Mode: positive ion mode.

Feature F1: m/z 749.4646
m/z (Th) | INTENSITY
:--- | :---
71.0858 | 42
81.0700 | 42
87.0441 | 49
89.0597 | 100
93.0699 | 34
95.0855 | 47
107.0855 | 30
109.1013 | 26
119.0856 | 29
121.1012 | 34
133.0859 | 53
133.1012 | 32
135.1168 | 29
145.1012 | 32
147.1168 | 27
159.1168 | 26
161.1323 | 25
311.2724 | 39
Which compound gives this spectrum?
Tentatively CCCCCCCCCCCC(=O)OCCOCCOCCOCCOCCOCCOCCOCCOCCOCCOCCOC(C)=O or a related isomer (C36H70O14, [M+Na]+). This ion alone may not settle the call. (p = 0.52). RT 7.1 min.
Assigned peaks: 71.0858 C5H11+; 81.0700 C6H9+; 87.0441 C4H7O2+; 89.0597 C4H9O2+; 93.0699 C7H9+; 95.0855 C7H11+; 107.0855 C8H11+; 109.1013 C8H13+; 119.0856 C9H11+; 121.1012 C9H13+; 135.1168 C10H15+; 145.1012 C11H13+; 147.1168 C11H15+; 159.1168 C12H15+; 161.1323 C12H17+

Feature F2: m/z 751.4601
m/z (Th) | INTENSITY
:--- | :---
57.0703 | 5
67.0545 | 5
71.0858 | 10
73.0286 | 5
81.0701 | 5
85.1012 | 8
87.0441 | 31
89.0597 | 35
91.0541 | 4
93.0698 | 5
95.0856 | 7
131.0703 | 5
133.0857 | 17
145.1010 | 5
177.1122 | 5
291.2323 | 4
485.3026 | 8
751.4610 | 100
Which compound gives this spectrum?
By mass alone: 145.1010 C11H13+, 131.0703 C6H11O3+, 95.0856 C7H11+, 93.0698 C7H9+, 91.0541 C7H7+, 89.0597 C4H9O2+, 87.0441 C4H7O2+, 85.1012 C6H13+, 81.0701 C6H9+, 73.0286 C3H5O2+, 71.0858 C5H11+, 67.0545 C5H7+, 57.0703 C4H9+. Often a marker: 89.0597 (polyethylene glycol unit); isomers are possible. Tentative formulas, best first: C41H67O12+, score 0.34. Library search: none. RT 7.2 min.

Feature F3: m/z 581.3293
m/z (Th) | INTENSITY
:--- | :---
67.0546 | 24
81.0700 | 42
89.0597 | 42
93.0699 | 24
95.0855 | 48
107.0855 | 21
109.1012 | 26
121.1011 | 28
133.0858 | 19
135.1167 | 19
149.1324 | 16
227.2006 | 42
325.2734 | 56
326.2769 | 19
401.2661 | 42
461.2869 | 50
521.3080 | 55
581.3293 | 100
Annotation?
Neutral losses: C2H4O2 to 521.3080, C6H12O6 to 401.2661. By mass alone: 149.1324 C11H17+, 135.1167 C10H15+, 121.1011 C9H13+, 109.1012 C8H13+, 107.0855 C8H11+, 95.0855 C7H11+, 93.0699 C7H9+, 89.0597 C4H9O2+, 81.0700 C6H9+, 67.0546 C5H7+. Often a marker: 89.0597 (polyethylene glycol unit); isomers are possible. Formula: undetermined. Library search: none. RT 7.1 min.

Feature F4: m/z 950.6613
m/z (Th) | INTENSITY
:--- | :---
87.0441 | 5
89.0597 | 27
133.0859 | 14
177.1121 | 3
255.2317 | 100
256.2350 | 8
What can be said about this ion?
[M+NH4]+ of C46H92O18; probably CCCCCCCCCCCCCC(=O)OCCOCCOCCOCCOCCOCCOCCOCCOCCOCCOCCOCCOCCOCCOCCOCCO or a near isomer. Class: Fatty Acyls. (p = 0.75). RT 7.2 min.
Candidates for C46H92O18 [M+NH4]+, with the chance of each: CCCCCCCCCCCCCC(=O)OCCOCCOCCOCCOCCOCCOCCOCCOCCOCCOCCOCCOCCOCCOCCOCCO: 0.75; none of these: 0.25
Assigned peaks: 87.0441 C4H7O2+; 89.0597 C4H9O2+; 255.2317 C16H31O2+

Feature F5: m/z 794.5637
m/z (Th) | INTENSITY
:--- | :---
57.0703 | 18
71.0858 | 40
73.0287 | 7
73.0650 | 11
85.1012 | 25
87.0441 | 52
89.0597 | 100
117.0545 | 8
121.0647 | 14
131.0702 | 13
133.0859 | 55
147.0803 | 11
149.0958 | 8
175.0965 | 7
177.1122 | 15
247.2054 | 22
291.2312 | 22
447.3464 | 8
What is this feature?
Ion formula probably C41H80NO13+. (p = 0.55). RT 7.1 min.
Assigned peaks: 57.0703 C4H9+; 71.0858 C5H11+; 73.0287 C3H5O2+; 73.0650 C4H9O+; 85.1012 C6H13+; 87.0441 C4H7O2+; 89.0597 C4H9O2+; 117.0545 C5H9O3+; 121.0647 C8H9O+; 131.0702 C6H11O3+; 147.0803 C10H11O+; 149.0958 C10H13O+; 175.0965 C8H15O4+; 177.1122 C8H17O4+; 247.2054 C17H27O+; 291.2312 C19H31O2+

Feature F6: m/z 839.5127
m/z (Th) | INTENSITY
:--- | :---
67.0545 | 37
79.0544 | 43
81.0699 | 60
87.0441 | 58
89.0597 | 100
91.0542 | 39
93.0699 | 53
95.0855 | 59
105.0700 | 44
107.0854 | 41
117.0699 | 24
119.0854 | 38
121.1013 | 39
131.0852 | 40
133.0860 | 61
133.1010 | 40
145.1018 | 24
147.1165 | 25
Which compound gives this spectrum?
Tentatively CCCCCCCCCCCCCC(=O)OCCOCCOCCOCCOCCOCCOCCOCCOCCOCCOCCOCCOCCO or a related isomer (C40H80O15, [M+K]+). This ion alone may not settle the call. (p = 0.66). RT 7.2 min.
Assigned peaks: 67.0545 C5H7+; 79.0544 C6H7+; 81.0699 C6H9+; 87.0441 C4H7O2+; 89.0597 C4H9O2+; 91.0542 C7H7+; 93.0699 C7H9+; 95.0855 C7H11+; 105.0700 C8H9+; 107.0854 C8H11+; 117.0699 C9H9+; 119.0854 C9H11+; 121.1013 C9H13+; 131.0852 C10H11+; 145.1018 C11H13+; 147.1165 C11H15+

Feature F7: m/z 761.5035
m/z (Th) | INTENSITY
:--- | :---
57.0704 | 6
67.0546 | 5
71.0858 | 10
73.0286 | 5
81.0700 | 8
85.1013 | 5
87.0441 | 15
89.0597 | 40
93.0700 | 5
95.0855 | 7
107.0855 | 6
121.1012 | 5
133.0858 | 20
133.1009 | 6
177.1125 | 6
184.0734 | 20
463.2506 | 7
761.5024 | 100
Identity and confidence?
By mass alone: 121.1012 C9H13+, 107.0855 C8H11+, 95.0855 C7H11+, 93.0700 C7H9+, 89.0597 C4H9O2+, 87.0441 C4H7O2+, 85.1013 C6H13+, 81.0700 C6H9+, 73.0286 C3H5O2+, 71.0858 C5H11+, 67.0546 C5H7+, 57.0704 C4H9+. Often a marker: 89.0597 (polyethylene glycol unit); isomers are possible. Formula: undetermined. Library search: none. RT 7.0 min.

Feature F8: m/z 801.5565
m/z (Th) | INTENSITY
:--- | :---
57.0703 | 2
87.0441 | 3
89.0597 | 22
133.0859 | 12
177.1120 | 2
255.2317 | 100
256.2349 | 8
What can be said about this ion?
[M+H]+ of C40H80O15; probably CCCCCCCCCCCCCC(=O)OCCOCCOCCOCCOCCOCCOCCOCCOCCOCCOCCOCCOCCO or a near isomer. (p = 0.75). RT 7.2 min.
Candidates for C40H80O15 [M+H]+, with the chance of each: CCCCCCCCCCCCCC(=O)OCCOCCOCCOCCOCCOCCOCCOCCOCCOCCOCCOCCOCCO: 0.75; none of these: 0.25
Assigned peaks: 89.0597 C4H9O2+; 255.2317 C16H31O2+

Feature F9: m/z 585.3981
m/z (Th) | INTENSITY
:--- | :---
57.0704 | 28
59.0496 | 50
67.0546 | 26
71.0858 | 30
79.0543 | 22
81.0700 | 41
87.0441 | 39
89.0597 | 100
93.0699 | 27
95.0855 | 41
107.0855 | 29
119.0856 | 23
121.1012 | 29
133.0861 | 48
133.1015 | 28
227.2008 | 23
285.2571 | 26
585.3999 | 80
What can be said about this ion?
Tentative formulas, best first: C32H57O9+, score 0.70. If right, neutral C32H56O9, [M+H]+. If C32H57O9+: fragment formulas: 285.2571 C21H33+, 227.2008 C14H27O2+, 121.1012 C9H13+, 119.0856 C9H11+, 107.0855 C8H11+, 95.0855 C7H11+, 93.0699 C7H9+, 87.0441 C4H7O2+, 81.0700 C6H9+, 79.0543 C6H7+, 71.0858 C5H11+, 67.0546 C5H7+, 59.0496 C3H7O+, 57.0704 C4H9+. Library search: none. RT 7.2 min.

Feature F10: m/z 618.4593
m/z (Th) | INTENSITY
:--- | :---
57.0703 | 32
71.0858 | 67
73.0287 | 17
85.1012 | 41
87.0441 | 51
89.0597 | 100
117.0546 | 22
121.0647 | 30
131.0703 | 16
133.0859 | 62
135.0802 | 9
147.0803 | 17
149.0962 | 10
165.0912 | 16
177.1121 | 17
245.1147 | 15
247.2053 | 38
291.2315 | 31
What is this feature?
Ion formula probably C33H64NO9+. (p = 0.60). RT 7.2 min.
Assigned peaks: 57.0703 C4H9+; 71.0858 C5H11+; 73.0287 C3H5O2+; 85.1012 C6H13+; 87.0441 C4H7O2+; 117.0546 C5H9O3+; 121.0647 C8H9O+; 131.0703 C6H11O3+; 135.0802 C9H11O+; 147.0803 C10H11O+; 149.0962 C10H13O+; 165.0912 C10H13O2+; 247.2053 C17H27O+; 291.2315 C19H31O2+

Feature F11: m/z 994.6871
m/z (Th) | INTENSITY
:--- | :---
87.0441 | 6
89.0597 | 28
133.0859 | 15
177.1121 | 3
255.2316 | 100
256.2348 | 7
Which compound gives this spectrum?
Tentatively CCCCCCCCCCCCCC(=O)OCCOCCOCCOCCOCCOCCOCCOCCOCCOCCOCCOCCOCCOCCOCCOCCOCCO or a related isomer (C48H96O19, [M+NH4]+). (p = 0.69). RT 7.1 min.
Candidates for C48H96O19 [M+NH4]+, with the chance of each: CCCCCCCCCCCCCC(=O)OCCOCCOCCOCCOCCOCCOCCOCCOCCOCCOCCOCCOCCOCCOCCOCCOCCO: 0.69; none of these: 0.31
Assigned peaks: 87.0441 C4H7O2+; 89.0597 C4H9O2+; 255.2316 C16H31O2+

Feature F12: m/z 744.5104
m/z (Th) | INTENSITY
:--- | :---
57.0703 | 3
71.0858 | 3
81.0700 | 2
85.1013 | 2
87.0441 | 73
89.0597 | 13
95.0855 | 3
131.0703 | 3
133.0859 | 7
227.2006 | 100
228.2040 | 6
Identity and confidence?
Tentatively CCCCCCCCCCCC(=O)OCCOCCOCCOCCOCCOCCOCCOCCOCCOCCOCCOC(C)=O or a related isomer (C36H70O14, [M+NH4]+). (p = 0.59). RT 7.1 min.
Candidates for C36H70O14 [M+NH4]+, with the chance of each: CCCCCCCCCCCC(=O)OCCOCCOCCOCCOCCOCCOCCOCCOCCOCCOCCOC(C)=O: 0.59; CCCCCCCCCCCC(=O)OCCOCCOCCOCCOCCOCCOCCOCCOCCOCCOCCC(=O)OC: 0.04; none of these: 0.37
Assigned peaks: 87.0441 C4H7O2+; 89.0597 C4H9O2+; 227.2006 C14H27O2+

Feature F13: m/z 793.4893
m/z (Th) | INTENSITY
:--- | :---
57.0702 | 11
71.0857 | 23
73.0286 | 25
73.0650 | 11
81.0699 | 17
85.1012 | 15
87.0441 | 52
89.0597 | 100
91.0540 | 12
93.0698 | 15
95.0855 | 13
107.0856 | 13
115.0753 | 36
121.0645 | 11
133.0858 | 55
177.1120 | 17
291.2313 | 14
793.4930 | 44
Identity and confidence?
Ion C38H74NaO15+, likely [M+Na]+ of C38H74O15; structure open. This ion alone may not settle the call. (p = 0.74). RT 7.2 min.
Assigned peaks: 57.0702 C4H9+; 71.0857 C5H11+; 73.0286 C3H5O2+; 73.0650 C4H9O+; 81.0699 C6H9+; 85.1012 C6H13+; 87.0441 C4H7O2+; 89.0597 C4H9O2+; 91.0540 C7H7+; 93.0698 C7H9+; 95.0855 C7H11+; 107.0856 C8H11+; 115.0753 C6H11O2+; 121.0645 C8H9O+; 177.1120 C8H17O4+; 291.2313 C19H31O2+; 793.4930 C38H74NaO15+ (precursor)

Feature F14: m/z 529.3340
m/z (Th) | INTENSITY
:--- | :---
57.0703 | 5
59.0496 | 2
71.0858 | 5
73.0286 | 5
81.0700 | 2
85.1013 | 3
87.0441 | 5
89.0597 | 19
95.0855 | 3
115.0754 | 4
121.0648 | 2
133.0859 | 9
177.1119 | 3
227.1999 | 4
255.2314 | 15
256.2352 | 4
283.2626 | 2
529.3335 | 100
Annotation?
Ion formula probably C26H50NaO9+. A better scan would help confirm this. (p = 0.72). RT 7.1 min.
Assigned peaks: 57.0703 C4H9+; 59.0496 C3H7O+; 71.0858 C5H11+; 73.0286 C3H5O2+; 81.0700 C6H9+; 85.1013 C6H13+; 87.0441 C4H7O2+; 89.0597 C4H9O2+; 95.0855 C7H11+; 115.0754 C6H11O2+; 121.0648 C8H9O+; 177.1119 C8H17O4+; 227.1999 C14H27O2+; 255.2314 C16H31O2+; 283.2626 C18H35O2+; 529.3335 C26H50NaO9+ (precursor)

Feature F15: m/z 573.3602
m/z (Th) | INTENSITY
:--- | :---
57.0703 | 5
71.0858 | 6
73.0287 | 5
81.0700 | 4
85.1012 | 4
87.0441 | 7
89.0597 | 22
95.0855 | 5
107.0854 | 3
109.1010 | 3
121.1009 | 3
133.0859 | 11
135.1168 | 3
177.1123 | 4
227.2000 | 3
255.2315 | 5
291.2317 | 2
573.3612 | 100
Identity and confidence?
Ion C28H54NaO10+, likely [M+Na]+ of C28H54O10; structure open. (p = 0.83). RT 7.2 min.
Assigned peaks: 57.0703 C4H9+; 71.0858 C5H11+; 73.0287 C3H5O2+; 81.0700 C6H9+; 85.1012 C6H13+; 87.0441 C4H7O2+; 89.0597 C4H9O2+; 95.0855 C7H11+; 107.0854 C8H11+; 109.1010 C8H13+; 121.1009 C9H13+; 135.1168 C10H15+; 177.1123 C8H17O4+; 227.2000 C14H27O2+; 255.2315 C16H31O2+; 291.2317 C19H31O2+; 573.3612 C28H54NaO10+ (precursor)

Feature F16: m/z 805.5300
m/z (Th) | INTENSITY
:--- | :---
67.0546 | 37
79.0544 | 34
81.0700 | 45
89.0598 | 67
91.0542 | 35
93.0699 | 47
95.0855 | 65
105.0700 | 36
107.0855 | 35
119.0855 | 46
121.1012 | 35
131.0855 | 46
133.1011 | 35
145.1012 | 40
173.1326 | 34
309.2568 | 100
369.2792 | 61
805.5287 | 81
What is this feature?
By mass alone: 173.1326 C13H17+, 145.1012 C11H13+, 131.0855 C10H11+, 121.1012 C9H13+, 119.0855 C9H11+, 107.0855 C8H11+, 105.0700 C8H9+, 95.0855 C7H11+, 93.0699 C7H9+, 91.0542 C7H7+, 89.0598 C4H9O2+, 81.0700 C6H9+, 79.0544 C6H7+, 67.0546 C5H7+. Often a marker: 91.0542 (benzyl or tropylium), 89.0598 (polyethylene glycol unit); isomers are possible. Formula: undetermined. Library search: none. RT 7.0 min.

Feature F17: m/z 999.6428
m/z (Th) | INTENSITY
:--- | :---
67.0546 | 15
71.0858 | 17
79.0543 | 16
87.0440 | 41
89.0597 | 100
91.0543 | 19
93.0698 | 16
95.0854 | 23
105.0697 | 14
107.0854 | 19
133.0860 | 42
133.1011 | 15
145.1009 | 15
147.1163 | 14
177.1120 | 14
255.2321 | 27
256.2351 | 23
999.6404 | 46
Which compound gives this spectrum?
Tentatively CCCCCCCCCCCCCC(=O)OCCOCCOCCOCCOCCOCCOCCOCCOCCOCCOCCOCCOCCOCCOCCOCCOCCO or a related isomer (C48H96O19, [M+Na]+). This ion alone may not settle the call. (p = 0.63). RT 7.1 min.
Assigned peaks: 67.0546 C5H7+; 71.0858 C5H11+; 79.0543 C6H7+; 87.0440 C4H7O2+; 89.0597 C4H9O2+; 91.0543 C7H7+; 93.0698 C7H9+; 95.0854 C7H11+; 105.0697 C8H9+; 107.0854 C8H11+; 145.1009 C11H13+; 147.1163 C11H15+; 177.1120 C8H17O4+; 255.2321 C16H31O2+; 999.6404 C48H96NaO19+ (precursor)

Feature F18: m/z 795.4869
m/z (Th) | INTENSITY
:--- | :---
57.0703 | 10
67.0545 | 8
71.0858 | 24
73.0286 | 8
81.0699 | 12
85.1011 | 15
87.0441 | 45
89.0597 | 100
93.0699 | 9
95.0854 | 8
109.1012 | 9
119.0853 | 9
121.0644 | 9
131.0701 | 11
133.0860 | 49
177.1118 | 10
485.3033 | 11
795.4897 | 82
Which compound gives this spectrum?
By mass alone: 119.0853 C9H11+, 109.1012 C8H13+, 95.0854 C7H11+, 93.0699 C7H9+, 89.0597 C4H9O2+, 87.0441 C4H7O2+, 85.1011 C6H13+, 81.0699 C6H9+, 73.0286 C3H5O2+, 71.0858 C5H11+, 67.0545 C5H7+, 57.0703 C4H9+. Often a marker: 89.0597 (polyethylene glycol unit); isomers are possible. Formula: undetermined. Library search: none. RT 7.2 min.

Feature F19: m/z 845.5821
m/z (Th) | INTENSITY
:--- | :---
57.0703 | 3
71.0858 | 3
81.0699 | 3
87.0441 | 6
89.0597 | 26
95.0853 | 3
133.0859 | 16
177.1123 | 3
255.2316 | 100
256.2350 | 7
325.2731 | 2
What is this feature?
Tentatively CCCCCCCCCCCCCC(=O)OCCOCCOCCOCCOCCOCCOCCOCCOCCOCCOCCOCCOCCOCCO or a related isomer (C42H84O16, [M+H]+). A better scan would help confirm this. (p = 0.56). RT 7.2 min.
Candidates for C42H84O16 [M+H]+, with the chance of each: CCCCCCCCCCCCCC(=O)OCCOCCOCCOCCOCCOCCOCCOCCOCCOCCOCCOCCOCCOCCO: 0.56; none of these: 0.44
Assigned peaks: 87.0441 C4H7O2+; 89.0597 C4H9O2+; 255.2316 C16H31O2+

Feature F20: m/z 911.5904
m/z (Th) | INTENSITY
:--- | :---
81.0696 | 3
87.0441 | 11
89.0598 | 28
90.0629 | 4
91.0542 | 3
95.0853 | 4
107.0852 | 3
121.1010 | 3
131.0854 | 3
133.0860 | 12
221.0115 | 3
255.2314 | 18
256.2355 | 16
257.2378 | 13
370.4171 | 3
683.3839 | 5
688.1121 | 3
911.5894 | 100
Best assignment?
[M+Na]+ of C44H88O17; probably CCCCCCCCCCCCCC(=O)OCCOCCOCCOCCOCCOCCOCCOCCOCCOCCOCCOCCOCCOCCOCCO or a near isomer. This ion alone may not settle the call. (p = 0.73). RT 7.2 min.
Assigned peaks: 81.0696 C6H9+; 87.0441 C4H7O2+; 89.0598 C4H9O2+; 91.0542 C7H7+; 95.0853 C7H11+; 107.0852 C8H11+; 121.1010 C9H13+; 131.0854 C10H11+; 255.2314 C16H31O2+; 683.3839 C30H60NaO15+; 911.5894 C44H88NaO17+ (precursor)

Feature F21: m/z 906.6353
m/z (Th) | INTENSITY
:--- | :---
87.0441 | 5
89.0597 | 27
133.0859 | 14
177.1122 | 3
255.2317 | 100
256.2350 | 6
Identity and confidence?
[M+NH4]+ of C44H88O17; probably CCCCCCCCCCCCCC(=O)OCCOCCOCCOCCOCCOCCOCCOCCOCCOCCOCCOCCOCCOCCOCCO or a near isomer. (p = 0.77). RT 7.2 min.
Candidates for C44H88O17 [M+NH4]+, with the chance of each: CCCCCCCCCCCCCC(=O)OCCOCCOCCOCCOCCOCCOCCOCCOCCOCCOCCOCCOCCOCCOCCO: 0.77; none of these: 0.23
Assigned peaks: 87.0441 C4H7O2+; 89.0597 C4H9O2+; 255.2317 C16H31O2+

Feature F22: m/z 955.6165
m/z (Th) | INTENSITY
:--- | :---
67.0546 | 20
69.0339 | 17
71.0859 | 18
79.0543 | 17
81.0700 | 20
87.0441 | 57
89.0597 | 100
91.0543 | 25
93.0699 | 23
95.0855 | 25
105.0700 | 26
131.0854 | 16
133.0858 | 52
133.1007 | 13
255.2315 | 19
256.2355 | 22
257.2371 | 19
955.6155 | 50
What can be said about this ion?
Tentatively CCCCCCCCCCCCCC(=O)OCCOCCOCCOCCOCCOCCOCCOCCOCCOCCOCCOCCOCCOCCOCCOCCO or a related isomer (C46H92O18, [M+Na]+). Class: Fatty Acyls. This ion alone may not settle the call. (p = 0.70). RT 7.2 min.
Assigned peaks: 67.0546 C5H7+; 69.0339 C4H5O+; 71.0859 C5H11+; 79.0543 C6H7+; 81.0700 C6H9+; 87.0441 C4H7O2+; 89.0597 C4H9O2+; 91.0543 C7H7+; 93.0699 C7H9+; 95.0855 C7H11+; 105.0700 C8H9+; 131.0854 C10H11+; 255.2315 C16H31O2+; 955.6155 C46H92NaO18+ (precursor)

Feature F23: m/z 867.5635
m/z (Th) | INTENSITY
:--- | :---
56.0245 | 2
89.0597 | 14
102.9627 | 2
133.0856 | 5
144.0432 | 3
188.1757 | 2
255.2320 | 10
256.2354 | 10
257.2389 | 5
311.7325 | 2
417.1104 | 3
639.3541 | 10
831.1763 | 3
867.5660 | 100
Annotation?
Tentatively CCCCCCCCCCCCCC(=O)OCCOCCOCCOCCOCCOCCOCCOCCOCCOCCOCCOCCOCCOCCO or a related isomer (C42H84O16, [M+Na]+). This ion alone may not settle the call. (p = 0.56). RT 7.2 min.
Assigned peaks: 89.0597 C4H9O2+; 255.2320 C16H31O2+; 639.3541 C28H56NaO14+; 867.5660 C42H84NaO16+ (precursor)

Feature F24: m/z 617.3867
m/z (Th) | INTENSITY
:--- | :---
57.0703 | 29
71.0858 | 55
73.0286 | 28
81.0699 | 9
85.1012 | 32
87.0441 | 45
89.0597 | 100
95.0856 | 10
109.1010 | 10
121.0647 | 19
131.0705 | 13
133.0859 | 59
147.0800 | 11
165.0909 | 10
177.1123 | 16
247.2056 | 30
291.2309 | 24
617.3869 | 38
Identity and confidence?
Ion C30H58NaO11+, likely [M+Na]+ of C30H58O11; structure open. (p = 0.81). RT 7.2 min.
Candidates for C30H58O11 [M+Na]+, with the chance of each: CCCCCCCCCCCC(=O)OCCOCCOCCOCCOCCOCCOCCOCCOC(C)=O: 0.26; none of these: 0.74
Assigned peaks: 57.0703 C4H9+; 71.0858 C5H11+; 73.0286 C3H5O2+; 81.0699 C6H9+; 85.1012 C6H13+; 87.0441 C4H7O2+; 89.0597 C4H9O2+; 95.0856 C7H11+; 109.1010 C8H13+; 121.0647 C8H9O+; 131.0705 C6H11O3+; 147.0800 C10H11O+; 165.0909 C10H13O2+; 177.1123 C8H17O4+; 247.2056 C17H27O+; 617.3869 C30H58NaO11+ (precursor)

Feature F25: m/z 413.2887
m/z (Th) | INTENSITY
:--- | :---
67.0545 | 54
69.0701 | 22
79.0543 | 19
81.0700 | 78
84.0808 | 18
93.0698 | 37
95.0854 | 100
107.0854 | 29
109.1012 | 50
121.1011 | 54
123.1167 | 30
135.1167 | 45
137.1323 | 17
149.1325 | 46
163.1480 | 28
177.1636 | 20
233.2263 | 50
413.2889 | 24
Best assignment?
Neutral losses: C6H12O6 to 233.2263. By mass alone: 163.1480 C12H19+, 149.1325 C11H17+, 137.1323 C10H17+, 135.1167 C10H15+, 123.1167 C9H15+, 121.1011 C9H13+, 109.1012 C8H13+, 107.0854 C8H11+, 95.0854 C7H11+, 93.0698 C7H9+, 84.0808 C5H10N+, 81.0700 C6H9+, 79.0543 C6H7+, 69.0701 C5H9+, 67.0545 C5H7+. Often a marker: 84.0808 (lysine or pipecolate immonium); isomers are possible. Formula: undetermined. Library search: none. RT 7.3 min.

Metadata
Species: Homo sapiens
Mass spectrometer: Q Exactive
Study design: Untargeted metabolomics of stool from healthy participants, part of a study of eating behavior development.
Clinical group: healthy
Extract: ethanol-water (9:1)
Material: stool
Method: C18 RP-UHPLC, Q Exactive, positive mode
Title: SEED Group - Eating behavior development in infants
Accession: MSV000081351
